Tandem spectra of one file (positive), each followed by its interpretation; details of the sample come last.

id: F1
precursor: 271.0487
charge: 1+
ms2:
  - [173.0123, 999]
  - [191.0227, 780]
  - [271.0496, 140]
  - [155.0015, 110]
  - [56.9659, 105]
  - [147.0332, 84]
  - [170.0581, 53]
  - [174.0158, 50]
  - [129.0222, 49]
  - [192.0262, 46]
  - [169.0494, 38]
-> Likely metal adduct ion. Retention 27 s.

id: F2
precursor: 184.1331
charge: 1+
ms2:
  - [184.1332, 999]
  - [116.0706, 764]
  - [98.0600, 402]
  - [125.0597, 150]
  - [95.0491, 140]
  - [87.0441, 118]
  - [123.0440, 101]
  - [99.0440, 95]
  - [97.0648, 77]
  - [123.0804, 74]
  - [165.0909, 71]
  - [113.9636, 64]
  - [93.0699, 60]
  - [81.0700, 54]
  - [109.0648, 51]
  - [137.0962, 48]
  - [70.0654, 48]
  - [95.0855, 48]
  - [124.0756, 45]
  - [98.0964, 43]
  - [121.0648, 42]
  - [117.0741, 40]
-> C10H18NO2+; most likely C10H17NO2 as [M+H]+. No structure assigned. Retention 25 s.
Assigned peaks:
m/z 184.1332 C10H18NO2+ precursor
m/z 137.0962 C9H13O+ loss of CH5NO
m/z 125.0597 C7H9O2+ loss of C3H9N
m/z 124.0756 C7H10NO+ loss of C3H8O
m/z 121.0648 C8H9O+ loss of C2H9NO
m/z 116.0706 C5H10NO2+ loss of C5H8
m/z 109.0648 C7H9O+ loss of C3H9NO
m/z 99.0440 C5H7O2+ loss of C5H11N
m/z 98.0964 C6H12N+ loss of C4H6O2
m/z 98.0600 C5H8NO+ loss of C5H10O
m/z 97.0648 C6H9O+ loss of C4H9NO
m/z 95.0855 C7H11+ loss of C3H7NO2
m/z 95.0491 C6H7O+ loss of C4H11NO
m/z 93.0699 C7H9+ loss of C3H9NO2
m/z 87.0441 C4H7O2+ loss of C6H11N
m/z 81.0700 C6H9+
m/z 70.0654 C4H8N+

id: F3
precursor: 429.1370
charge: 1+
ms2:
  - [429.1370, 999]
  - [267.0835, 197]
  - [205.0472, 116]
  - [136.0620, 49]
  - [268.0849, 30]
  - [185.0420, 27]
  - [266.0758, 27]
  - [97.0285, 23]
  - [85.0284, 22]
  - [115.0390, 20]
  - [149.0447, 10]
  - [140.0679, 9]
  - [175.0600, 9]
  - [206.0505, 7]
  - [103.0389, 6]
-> [M+Na]+ of C17H26O11; a weak lead is COc1cc(C(O)C(O)CO)cc(OC)c1OC1OC(CO)C(O)C(O)C1O or something close to it. Likely class: Organooxygen compounds. Retention 21 s.
Assigned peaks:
m/z 429.1370 C17H26NaO11+ precursor
m/z 267.0835 C11H16NaO6+
m/z 266.0758 C11H15NaO6+•
m/z 205.0472 C9H10NaO4+
m/z 185.0420 C6H10NaO5+
m/z 175.0600 C7H11O5+
m/z 149.0447 C5H9O5+
m/z 115.0390 C5H7O3+
m/z 97.0285 C5H5O2+
m/z 85.0284 C4H5O2+
Structure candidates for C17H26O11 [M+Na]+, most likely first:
0.68 COc1cc(C(O)C(O)CO)cc(OC)c1OC1OC(CO)C(O)C(O)C1O
0.32 not listed

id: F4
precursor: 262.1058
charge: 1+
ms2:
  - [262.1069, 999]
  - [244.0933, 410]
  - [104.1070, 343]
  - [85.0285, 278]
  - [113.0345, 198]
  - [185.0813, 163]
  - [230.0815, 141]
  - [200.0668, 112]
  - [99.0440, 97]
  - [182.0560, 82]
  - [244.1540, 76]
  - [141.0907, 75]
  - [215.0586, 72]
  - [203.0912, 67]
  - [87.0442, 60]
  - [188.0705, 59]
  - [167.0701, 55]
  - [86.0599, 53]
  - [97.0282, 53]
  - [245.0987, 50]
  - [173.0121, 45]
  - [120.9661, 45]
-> Ion formula probably C14H16NO4+. This scan alone may not settle the call. Retention 26 s.

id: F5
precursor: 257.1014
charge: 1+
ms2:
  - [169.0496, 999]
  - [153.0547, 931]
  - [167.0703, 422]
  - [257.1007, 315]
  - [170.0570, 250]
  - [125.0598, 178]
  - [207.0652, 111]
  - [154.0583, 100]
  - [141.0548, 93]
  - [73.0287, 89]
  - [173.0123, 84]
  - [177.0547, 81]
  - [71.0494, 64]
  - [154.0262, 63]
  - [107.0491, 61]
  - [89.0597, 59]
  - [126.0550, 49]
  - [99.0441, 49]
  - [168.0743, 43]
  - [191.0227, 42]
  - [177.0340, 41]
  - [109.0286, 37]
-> Ion formula probably C12H17O6+. Retention 27 s.
Assigned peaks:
m/z 257.1007 C12H17O6+ precursor
m/z 207.0652 C11H11O4+ loss of CH6O2
m/z 177.0547 C10H9O3+ loss of C2H8O3
m/z 170.0570 C8H10O4+•
m/z 169.0496 C8H9O4+ loss of C4H8O2
m/z 167.0703 C9H11O3+ loss of C3H6O3
m/z 153.0547 C8H9O3+
m/z 141.0548 C7H9O3+
m/z 125.0598 C7H9O2+
m/z 107.0491 C7H7O+
m/z 99.0441 C5H7O2+
m/z 89.0597 C4H9O2+
m/z 73.0287 C3H5O2+
m/z 71.0494 C4H7O+

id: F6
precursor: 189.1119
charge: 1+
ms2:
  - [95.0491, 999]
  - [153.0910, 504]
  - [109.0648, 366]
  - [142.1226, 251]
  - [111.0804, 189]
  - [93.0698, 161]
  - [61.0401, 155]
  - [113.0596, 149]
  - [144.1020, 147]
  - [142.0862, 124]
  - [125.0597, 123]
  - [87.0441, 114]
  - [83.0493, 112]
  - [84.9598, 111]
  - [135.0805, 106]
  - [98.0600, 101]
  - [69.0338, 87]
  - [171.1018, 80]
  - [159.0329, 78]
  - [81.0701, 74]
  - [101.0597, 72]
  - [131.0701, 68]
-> C9H17O4+; most likely C9H16O4 as [M+H]+. No structure assigned. Retention 26 s.
Assigned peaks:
m/z 171.1018 C9H15O3+ loss of H2O
m/z 153.0910 C9H13O2+ loss of 2 H2O
m/z 131.0701 C6H11O3+ loss of C3H6O
m/z 125.0597 C7H9O2+ loss of C2H8O2
m/z 113.0596 C6H9O2+ loss of C3H8O2
m/z 111.0804 C7H11O+ loss of C2H6O3
m/z 109.0648 C7H9O+ loss of C2H8O3
m/z 101.0597 C5H9O2+ loss of C4H8O2
m/z 95.0491 C6H7O+ loss of C3H10O3
m/z 93.0698 C7H9+ loss of C2H8O4
m/z 87.0441 C4H7O2+
m/z 83.0493 C5H7O+
m/z 81.0701 C6H9+
m/z 69.0338 C4H5O+

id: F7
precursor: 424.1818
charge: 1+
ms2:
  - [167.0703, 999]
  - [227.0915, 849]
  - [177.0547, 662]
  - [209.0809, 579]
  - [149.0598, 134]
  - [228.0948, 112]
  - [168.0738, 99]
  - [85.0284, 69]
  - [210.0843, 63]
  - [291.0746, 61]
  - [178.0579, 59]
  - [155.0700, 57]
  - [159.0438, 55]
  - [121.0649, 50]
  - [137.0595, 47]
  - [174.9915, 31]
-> [M+NH4]+ of C17H26O11; a weak lead is COc1cc(C(O)C(CO)OC2OC(CO)C(O)C(O)C2O)cc(OC)c1O or something close to it. Retention 22 s.
Assigned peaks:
m/z 227.0915 C11H15O5+
m/z 209.0809 C11H13O4+
m/z 177.0547 C10H9O3+
m/z 167.0703 C9H11O3+
m/z 159.0438 C10H7O2+
m/z 155.0700 C8H11O3+
m/z 149.0598 C9H9O2+
m/z 137.0595 C8H9O2+
m/z 121.0649 C8H9O+
m/z 85.0284 C4H5O2+
Structure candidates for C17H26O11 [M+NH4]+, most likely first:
0.15 COc1cc(C(O)C(O)CO)cc(OC)c1OC1OC(CO)C(O)C(O)C1O
0.13 COc1cc(C(O)C(CO)OC2OC(CO)C(O)C(O)C2O)cc(OC)c1O
0.12 COc1cc(C(OC2OC(CO)C(O)C(O)C2O)C(O)CO)cc(OC)c1O
0.03 COc1cc(C(O)C(O)COC2OC(CO)C(O)C(O)C2O)cc(OC)c1O
0.57 not listed

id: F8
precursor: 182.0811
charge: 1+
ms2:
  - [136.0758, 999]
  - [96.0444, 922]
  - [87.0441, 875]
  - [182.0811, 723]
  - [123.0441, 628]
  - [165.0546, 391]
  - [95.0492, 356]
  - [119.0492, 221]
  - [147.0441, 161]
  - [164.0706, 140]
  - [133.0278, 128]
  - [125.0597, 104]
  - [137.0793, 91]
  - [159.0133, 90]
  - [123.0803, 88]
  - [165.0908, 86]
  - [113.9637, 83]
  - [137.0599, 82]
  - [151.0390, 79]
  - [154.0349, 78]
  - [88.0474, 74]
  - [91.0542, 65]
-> Tentatively Tyrosine, NC(Cc1ccc(O)cc1)C(=O)O (C9H11NO3, [M+H]+). Retention 21 s.
Assigned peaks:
m/z 182.0811 C9H12NO3+ precursor
m/z 165.0546 C9H9O3+ loss of NH3
m/z 164.0706 C9H10NO2+ loss of H2O
m/z 151.0390 C8H7O3+ loss of CH5N
m/z 147.0441 C9H7O2+ loss of H2O + NH3
m/z 137.0599 C8H9O2+ loss of CH3NO
m/z 136.0758 C8H10NO+ loss of CH2O2
m/z 133.0278 C8H5O2+ loss of CH7NO
m/z 125.0597 C7H9O2+ loss of C2H3NO
m/z 123.0441 C7H7O2+ loss of C2H5NO
m/z 119.0492 C8H7O+ loss of CH5NO2
m/z 96.0444 C5H6NO+ loss of C4H6O2
m/z 95.0492 C6H7O+ loss of C3H5NO2
m/z 91.0542 C7H7+ loss of C2H5NO3
m/z 87.0441 C4H7O2+ loss of C5H5NO
Structure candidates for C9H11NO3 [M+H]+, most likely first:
0.65 Tyrosine, NC(Cc1ccc(O)cc1)C(=O)O
0.35 not listed

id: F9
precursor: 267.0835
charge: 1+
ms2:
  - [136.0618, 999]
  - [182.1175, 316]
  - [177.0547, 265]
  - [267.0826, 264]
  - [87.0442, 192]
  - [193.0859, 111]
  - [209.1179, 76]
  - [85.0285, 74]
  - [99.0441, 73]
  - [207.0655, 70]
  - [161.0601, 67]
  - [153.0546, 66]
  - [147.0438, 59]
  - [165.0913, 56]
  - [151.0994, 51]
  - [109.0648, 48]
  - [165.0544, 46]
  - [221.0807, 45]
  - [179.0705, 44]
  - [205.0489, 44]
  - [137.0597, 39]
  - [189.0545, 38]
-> Ion formula probably C11H16NaO6+. Much of the strong signal is not assigned to this ion. Retention 24 s.

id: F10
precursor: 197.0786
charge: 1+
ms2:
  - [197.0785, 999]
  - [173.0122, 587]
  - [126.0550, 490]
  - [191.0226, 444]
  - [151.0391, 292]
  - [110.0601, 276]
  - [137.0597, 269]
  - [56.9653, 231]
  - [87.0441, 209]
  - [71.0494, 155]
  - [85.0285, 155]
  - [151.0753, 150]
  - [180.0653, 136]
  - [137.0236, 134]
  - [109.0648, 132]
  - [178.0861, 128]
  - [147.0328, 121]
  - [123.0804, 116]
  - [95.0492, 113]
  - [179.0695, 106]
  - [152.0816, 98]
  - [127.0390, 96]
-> By mass alone: 87.0441 C4H7O2+, 85.0285 C4H5O2+. Retention 27 s.

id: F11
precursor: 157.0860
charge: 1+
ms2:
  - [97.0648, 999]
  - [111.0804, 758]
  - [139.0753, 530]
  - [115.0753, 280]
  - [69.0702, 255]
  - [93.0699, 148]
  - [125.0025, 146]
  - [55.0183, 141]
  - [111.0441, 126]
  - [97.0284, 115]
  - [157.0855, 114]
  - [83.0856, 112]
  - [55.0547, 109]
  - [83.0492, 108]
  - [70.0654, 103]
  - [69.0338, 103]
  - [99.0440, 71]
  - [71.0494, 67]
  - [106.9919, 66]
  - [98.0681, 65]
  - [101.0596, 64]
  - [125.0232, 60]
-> Neutral losses: H2O to 139.0753, C2H2O to 115.0753, CH2O2 to 111.0804, C2H4O2 to 97.0648. By mass alone: 93.0699 C7H9+, 83.0856 C6H11+, 69.0702 C5H9+, 55.0547 C4H7+, 55.0183 C3H3O+. Retention 28 s.

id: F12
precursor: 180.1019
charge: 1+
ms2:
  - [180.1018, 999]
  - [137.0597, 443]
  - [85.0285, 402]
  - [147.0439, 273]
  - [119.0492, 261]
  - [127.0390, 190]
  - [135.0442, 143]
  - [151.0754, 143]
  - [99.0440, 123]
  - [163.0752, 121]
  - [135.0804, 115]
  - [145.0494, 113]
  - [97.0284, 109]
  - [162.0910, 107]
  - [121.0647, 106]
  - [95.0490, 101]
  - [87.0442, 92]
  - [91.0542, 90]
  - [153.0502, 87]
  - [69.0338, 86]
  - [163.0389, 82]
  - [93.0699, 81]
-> Ranked ion formulas (unconfirmed): C10H14NO2+ 0.85. Top candidate: [M+H]+ of C10H13NO2. If C10H14NO2+: assigned ions: 163.0752 C10H11O2+, 162.0910 C10H12NO+, 151.0754 C9H11O2+, 137.0597 C8H9O2+, 135.0442 C8H7O2+, 121.0647 C8H9O+, 119.0492 C8H7O+, 99.0440 C5H7O2+, 97.0284 C5H5O2+, 95.0490 C6H7O+, 93.0699 C7H9+, 91.0542 C7H7+, 87.0442 C4H7O2+, 85.0285 C4H5O2+, 69.0338 C4H5O+. Neutral losses: NH3 to 163.0752, H2O to 162.0910, C2H7N to 135.0442. Retention 26 s.

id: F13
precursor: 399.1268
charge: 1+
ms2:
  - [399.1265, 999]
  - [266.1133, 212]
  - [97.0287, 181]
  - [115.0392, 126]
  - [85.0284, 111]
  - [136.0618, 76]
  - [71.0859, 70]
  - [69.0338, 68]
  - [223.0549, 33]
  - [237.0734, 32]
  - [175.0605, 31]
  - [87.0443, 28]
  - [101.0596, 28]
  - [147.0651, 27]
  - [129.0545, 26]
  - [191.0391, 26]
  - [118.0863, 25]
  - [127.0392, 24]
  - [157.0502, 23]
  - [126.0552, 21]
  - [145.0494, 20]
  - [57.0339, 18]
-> C16H24NaO10+; most likely C16H24O10 as [M+Na]+. No structure assigned. This scan alone may not settle the call. Retention 21 s.
Assigned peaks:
m/z 399.1265 C16H24NaO10+ precursor
m/z 237.0734 C10H14NaO5+
m/z 175.0605 C7H11O5+
m/z 157.0502 C7H9O4+
m/z 147.0651 C6H11O4+
m/z 145.0494 C6H9O4+
m/z 129.0545 C6H9O3+
m/z 127.0392 C6H7O3+
m/z 115.0392 C5H7O3+
m/z 101.0596 C5H9O2+
m/z 97.0287 C5H5O2+
m/z 87.0443 C4H7O2+
m/z 85.0284 C4H5O2+
m/z 71.0859 C5H11+
m/z 69.0338 C4H5O+
m/z 57.0339 C3H5O+
Structure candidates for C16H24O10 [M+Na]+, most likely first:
0.16 loganic acid, CC1C(O)CC2C(C(=O)O)=COC(OC3OC(CO)C(O)C(O)C3O)C21
0.84 not listed

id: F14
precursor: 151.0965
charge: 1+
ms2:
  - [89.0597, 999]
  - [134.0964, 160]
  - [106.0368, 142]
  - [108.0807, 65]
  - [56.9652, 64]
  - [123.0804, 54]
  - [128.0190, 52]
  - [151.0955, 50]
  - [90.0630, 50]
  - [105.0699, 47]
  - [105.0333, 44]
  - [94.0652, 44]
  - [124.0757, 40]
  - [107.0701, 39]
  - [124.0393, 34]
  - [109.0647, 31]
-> C6H15O4+; most likely C6H14O4 as [M+H]+. No structure assigned. This scan alone may not settle the call. Retention 25 s.
Assigned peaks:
m/z 151.0955 C6H15O4+ precursor
m/z 89.0597 C4H9O2+ loss of C2H6O2
Structure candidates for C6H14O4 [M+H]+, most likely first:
0.44 Triethylene glycol, OCCOCCOCCO
0.56 not listed

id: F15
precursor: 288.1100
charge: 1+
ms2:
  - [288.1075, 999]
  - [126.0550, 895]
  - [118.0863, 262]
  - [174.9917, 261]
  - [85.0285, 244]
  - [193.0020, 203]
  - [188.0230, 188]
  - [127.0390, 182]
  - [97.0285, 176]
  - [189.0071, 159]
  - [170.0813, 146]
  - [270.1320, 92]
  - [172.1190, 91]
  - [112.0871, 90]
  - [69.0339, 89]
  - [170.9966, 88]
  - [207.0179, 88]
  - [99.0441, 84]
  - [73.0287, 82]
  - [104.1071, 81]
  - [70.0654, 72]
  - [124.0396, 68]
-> By mass alone: 118.0863 C5H12NO2+, 104.1071 C5H14NO+, 85.0285 C4H5O2+, 73.0287 C3H5O2+, 70.0654 C4H8N+. Retention 21 s.

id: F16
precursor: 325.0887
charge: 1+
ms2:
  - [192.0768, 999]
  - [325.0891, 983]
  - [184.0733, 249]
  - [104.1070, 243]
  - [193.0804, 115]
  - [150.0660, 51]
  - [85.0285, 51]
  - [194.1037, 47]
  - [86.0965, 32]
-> Ion formula probably C13H18NaO8+. Retention 26 s.
Assigned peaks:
m/z 325.0891 C13H18NaO8+ precursor
m/z 184.0733 C9H12O4+•
m/z 85.0285 C4H5O2+

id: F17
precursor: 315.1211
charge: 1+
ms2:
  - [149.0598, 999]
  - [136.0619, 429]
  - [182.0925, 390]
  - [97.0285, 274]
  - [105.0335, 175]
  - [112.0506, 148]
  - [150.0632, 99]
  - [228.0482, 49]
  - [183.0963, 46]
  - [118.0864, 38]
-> Tentatively Diethylene glycol dibenzoate, O=C(OCCOCCOC(=O)c1ccccc1)c1ccccc1 (C18H18O5, [M+H]+). This scan alone may not settle the call. Retention 20 s.
Assigned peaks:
m/z 182.0925 C10H14O3+•
m/z 149.0598 C9H9O2+
m/z 105.0335 C7H5O+
m/z 97.0285 C5H5O2+
Structure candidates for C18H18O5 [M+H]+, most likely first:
0.68 Diethylene glycol dibenzoate, O=C(OCCOCCOC(=O)c1ccccc1)c1ccccc1
0.32 not listed

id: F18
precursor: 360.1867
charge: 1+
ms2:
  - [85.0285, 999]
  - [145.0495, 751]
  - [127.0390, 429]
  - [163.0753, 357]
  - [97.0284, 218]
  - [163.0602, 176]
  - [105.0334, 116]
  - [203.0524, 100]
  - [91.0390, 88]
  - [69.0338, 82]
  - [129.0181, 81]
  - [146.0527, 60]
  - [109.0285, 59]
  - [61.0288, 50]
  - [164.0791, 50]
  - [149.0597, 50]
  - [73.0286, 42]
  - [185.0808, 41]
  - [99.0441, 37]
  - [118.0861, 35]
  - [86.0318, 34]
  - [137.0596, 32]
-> Ion formula probably C13H30NO10+. This scan alone may not settle the call. Retention 23 s.
Assigned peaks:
m/z 185.0808 C9H13O4+
m/z 163.0753 C10H11O2+
m/z 163.0602 C6H11O5+
m/z 149.0597 C9H9O2+
m/z 145.0495 C6H9O4+
m/z 129.0181 C5H5O4+
m/z 127.0390 C6H7O3+
m/z 109.0285 C6H5O2+
m/z 105.0334 C7H5O+
m/z 97.0284 C5H5O2+
m/z 91.0390 C3H7O3+
m/z 85.0285 C4H5O2+
m/z 73.0286 C3H5O2+
m/z 69.0338 C4H5O+
m/z 61.0288 C2H5O2+

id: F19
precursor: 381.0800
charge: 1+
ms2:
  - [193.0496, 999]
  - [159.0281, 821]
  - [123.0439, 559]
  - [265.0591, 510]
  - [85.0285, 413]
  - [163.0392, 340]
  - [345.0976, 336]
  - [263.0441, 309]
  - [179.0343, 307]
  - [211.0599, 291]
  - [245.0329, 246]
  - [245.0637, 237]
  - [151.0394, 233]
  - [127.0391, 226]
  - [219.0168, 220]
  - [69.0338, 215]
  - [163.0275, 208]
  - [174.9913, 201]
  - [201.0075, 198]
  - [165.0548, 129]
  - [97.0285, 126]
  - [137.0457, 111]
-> Ion formula probably C15H18NaO10+. This scan alone may not settle the call. Retention 20 s.
Assigned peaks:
m/z 245.0637 C8H14NaO7+
m/z 211.0599 C10H11O5+
m/z 193.0496 C10H9O4+
m/z 179.0343 C9H7O4+
m/z 165.0548 C9H9O3+
m/z 163.0392 C9H7O3+
m/z 159.0281 C6H7O5+
m/z 151.0394 C8H7O3+
m/z 127.0391 C6H7O3+
m/z 123.0439 C7H7O2+
m/z 97.0285 C5H5O2+
m/z 85.0285 C4H5O2+
m/z 69.0338 C4H5O+

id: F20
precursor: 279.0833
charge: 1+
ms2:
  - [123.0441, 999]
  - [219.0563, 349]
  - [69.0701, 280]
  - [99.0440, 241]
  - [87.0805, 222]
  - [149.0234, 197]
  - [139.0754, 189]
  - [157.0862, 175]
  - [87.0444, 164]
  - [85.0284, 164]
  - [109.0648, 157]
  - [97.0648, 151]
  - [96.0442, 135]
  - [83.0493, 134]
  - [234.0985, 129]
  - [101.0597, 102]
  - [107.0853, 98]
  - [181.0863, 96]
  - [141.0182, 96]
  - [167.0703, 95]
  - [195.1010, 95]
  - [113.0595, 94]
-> By mass alone: 107.0853 C8H11+, 87.0444 C4H7O2+, 85.0284 C4H5O2+, 69.0701 C5H9+. Retention 28 s.

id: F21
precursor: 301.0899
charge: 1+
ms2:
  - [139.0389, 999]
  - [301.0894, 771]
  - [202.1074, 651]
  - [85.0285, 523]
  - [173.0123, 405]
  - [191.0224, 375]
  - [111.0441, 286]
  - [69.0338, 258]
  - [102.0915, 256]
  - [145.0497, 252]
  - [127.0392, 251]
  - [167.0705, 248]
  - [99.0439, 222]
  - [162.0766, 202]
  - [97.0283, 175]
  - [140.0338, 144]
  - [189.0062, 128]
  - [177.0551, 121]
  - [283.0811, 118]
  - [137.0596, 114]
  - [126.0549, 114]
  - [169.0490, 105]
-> Ion formula C11H18NaO8+; adduct and structure open. This scan alone may not settle the call. Retention 26 s.
Assigned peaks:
m/z 301.0894 C11H18NaO8+ precursor
m/z 177.0551 C10H9O3+
m/z 169.0490 C8H9O4+
m/z 167.0705 C9H11O3+
m/z 145.0497 C6H9O4+
m/z 139.0389 C7H7O3+
m/z 137.0596 C8H9O2+
m/z 127.0392 C6H7O3+
m/z 111.0441 C6H7O2+
m/z 99.0439 C5H7O2+
m/z 97.0283 C5H5O2+
m/z 85.0285 C4H5O2+
m/z 69.0338 C4H5O+

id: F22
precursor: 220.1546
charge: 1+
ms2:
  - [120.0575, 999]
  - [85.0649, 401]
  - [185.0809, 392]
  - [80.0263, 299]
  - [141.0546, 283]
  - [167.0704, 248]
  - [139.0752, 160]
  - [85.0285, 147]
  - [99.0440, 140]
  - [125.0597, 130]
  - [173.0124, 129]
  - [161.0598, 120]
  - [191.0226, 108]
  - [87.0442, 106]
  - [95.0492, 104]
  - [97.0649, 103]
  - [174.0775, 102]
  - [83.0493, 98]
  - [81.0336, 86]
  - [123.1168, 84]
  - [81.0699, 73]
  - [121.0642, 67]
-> By mass alone: 87.0442 C4H7O2+. Retention 27 s.

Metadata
Species: Homo sapiens
Mass spectrometer: Q Exactive
Sample metadata: method: C18 reverse phase, positive ESI, Q Exactive; extract: ethanol-water (9:1); time: day 0; material: oral cavity swab
Repository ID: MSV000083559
